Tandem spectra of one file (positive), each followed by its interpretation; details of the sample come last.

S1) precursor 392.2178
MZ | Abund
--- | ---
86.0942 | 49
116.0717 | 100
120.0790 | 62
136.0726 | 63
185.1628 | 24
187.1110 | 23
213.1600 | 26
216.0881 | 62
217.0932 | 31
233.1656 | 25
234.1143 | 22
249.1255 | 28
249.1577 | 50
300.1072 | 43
Tentative composition C20H30N3O5+. RT 142 s.

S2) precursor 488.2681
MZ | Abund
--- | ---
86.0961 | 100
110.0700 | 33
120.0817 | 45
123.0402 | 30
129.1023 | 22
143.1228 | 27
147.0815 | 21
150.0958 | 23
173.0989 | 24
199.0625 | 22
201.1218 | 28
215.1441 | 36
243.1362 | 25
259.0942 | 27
Low-mass fragments fit 129.1023 C6H13N2O+, 86.0961 C5H12N+. No confident formula. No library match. RT 142 s.

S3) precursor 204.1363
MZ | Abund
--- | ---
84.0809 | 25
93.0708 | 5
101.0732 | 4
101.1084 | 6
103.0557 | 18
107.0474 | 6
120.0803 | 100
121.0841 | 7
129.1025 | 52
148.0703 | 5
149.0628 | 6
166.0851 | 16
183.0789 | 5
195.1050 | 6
Low-mass fragments fit 129.1025 C6H13N2O+, 120.0803 C8H10N+, 84.0809 C5H10N+. No confident formula. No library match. RT 143 s.

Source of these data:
Organism or sample type: Homo sapiens
Mass spectrometer: maXis
Study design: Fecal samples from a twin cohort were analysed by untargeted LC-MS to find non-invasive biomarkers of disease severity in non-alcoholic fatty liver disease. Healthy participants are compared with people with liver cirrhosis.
Extract: methanol-water (1:1)
Clinical group: liver cirrhosis
Material: feces
Method: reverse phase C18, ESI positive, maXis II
Dataset: twin study
MassIVE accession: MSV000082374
